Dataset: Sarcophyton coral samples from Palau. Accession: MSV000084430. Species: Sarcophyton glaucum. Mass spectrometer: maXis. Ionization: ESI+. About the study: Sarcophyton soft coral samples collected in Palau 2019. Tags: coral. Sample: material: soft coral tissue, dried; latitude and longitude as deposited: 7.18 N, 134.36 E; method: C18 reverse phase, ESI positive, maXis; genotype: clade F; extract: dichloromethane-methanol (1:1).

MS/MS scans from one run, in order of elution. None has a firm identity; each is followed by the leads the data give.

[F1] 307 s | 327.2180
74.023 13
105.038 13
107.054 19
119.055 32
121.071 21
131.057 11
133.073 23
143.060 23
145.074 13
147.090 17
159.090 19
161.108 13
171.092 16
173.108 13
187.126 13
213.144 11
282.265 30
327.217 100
Low-mass fragments fit 171.092 C11H11N2+. No formula scored well. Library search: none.

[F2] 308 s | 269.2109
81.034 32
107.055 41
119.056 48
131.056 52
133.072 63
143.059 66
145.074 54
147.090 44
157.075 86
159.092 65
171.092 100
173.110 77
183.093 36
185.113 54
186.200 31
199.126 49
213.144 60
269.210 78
No formula scored well. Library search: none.

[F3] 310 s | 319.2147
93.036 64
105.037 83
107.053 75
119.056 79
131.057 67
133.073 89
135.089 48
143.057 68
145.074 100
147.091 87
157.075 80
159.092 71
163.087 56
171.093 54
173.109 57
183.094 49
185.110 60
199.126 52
Low-mass fragments fit 159.092 C10H11N2+. No formula scored well. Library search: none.

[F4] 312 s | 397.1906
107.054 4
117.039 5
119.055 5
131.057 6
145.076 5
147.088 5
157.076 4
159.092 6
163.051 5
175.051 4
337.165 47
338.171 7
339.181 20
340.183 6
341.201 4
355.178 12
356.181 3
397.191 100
Losses from the precursor: C2H2O to 355.178. Low-mass fragments fit 159.092 C10H11N2+, 157.076 C10H9N2+, 145.076 C9H9N2+. No formula scored well. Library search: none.

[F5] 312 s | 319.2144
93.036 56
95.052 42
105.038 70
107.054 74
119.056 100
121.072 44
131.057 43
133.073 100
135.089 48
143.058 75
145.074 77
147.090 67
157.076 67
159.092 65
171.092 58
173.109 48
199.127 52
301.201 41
Low-mass fragments fit 171.092 C11H11N2+, 159.092 C10H11N2+, 157.076 C10H9N2+. No formula scored well. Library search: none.

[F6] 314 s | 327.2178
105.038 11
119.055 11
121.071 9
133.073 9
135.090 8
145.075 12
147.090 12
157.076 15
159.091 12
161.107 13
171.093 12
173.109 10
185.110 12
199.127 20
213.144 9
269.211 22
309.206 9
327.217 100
Losses from the precursor: H2O to 309.206. Low-mass fragments fit 161.107 C10H13N2+, 159.091 C10H11N2+, 157.076 C10H9N2+. No formula scored well. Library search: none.

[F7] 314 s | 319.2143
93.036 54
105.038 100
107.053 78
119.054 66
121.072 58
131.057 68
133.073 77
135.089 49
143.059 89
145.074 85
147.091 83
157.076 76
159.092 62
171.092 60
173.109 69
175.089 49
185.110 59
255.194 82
Low-mass fragments fit 171.092 C11H11N2+, 159.092 C10H11N2+, 157.076 C10H9N2+. No formula scored well. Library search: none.

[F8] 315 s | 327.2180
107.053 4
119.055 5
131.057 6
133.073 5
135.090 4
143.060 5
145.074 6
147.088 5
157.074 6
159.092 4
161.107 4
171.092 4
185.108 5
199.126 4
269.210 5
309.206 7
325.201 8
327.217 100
Losses from the precursor: H2O to 309.206. Low-mass fragments fit 171.092 C11H11N2+, 161.107 C10H13N2+, 159.092 C10H11N2+, 143.060 C9H7N2+. No formula scored well. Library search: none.

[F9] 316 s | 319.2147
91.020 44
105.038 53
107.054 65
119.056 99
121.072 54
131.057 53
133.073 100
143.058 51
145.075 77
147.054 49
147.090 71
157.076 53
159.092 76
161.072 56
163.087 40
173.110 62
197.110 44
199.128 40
Low-mass fragments fit 159.092 C10H11N2+, 157.076 C10H9N2+. No formula scored well. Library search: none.

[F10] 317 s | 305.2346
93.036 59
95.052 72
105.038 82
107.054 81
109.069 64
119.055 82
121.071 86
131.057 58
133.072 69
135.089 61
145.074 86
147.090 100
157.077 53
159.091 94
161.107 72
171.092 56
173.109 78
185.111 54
Low-mass fragments fit 161.107 C10H13N2+, 159.091 C10H11N2+. No formula scored well. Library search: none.

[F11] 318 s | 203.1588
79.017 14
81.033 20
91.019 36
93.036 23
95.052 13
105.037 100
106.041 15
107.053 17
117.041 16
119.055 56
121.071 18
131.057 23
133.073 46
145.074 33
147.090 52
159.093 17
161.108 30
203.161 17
No formula scored well. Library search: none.

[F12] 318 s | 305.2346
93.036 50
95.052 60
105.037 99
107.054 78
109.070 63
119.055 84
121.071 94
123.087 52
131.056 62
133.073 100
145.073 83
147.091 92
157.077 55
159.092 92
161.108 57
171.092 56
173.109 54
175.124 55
Low-mass fragments fit 159.092 C10H11N2+. No formula scored well. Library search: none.

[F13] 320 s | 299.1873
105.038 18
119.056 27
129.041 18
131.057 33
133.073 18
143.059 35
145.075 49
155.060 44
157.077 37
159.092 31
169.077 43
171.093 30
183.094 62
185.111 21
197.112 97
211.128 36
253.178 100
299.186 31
Low-mass fragments fit 159.092 C10H11N2+, 157.077 C10H9N2+. No formula scored well. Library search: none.

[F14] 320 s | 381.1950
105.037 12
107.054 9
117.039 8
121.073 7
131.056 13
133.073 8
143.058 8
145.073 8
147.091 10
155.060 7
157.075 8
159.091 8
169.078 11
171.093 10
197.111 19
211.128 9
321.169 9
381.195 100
Low-mass fragments fit 159.091 C10H11N2+. No formula scored well. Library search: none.

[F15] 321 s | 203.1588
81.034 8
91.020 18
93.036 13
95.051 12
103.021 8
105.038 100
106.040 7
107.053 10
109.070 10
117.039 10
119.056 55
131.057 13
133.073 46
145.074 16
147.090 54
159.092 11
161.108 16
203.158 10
No formula scored well. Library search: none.
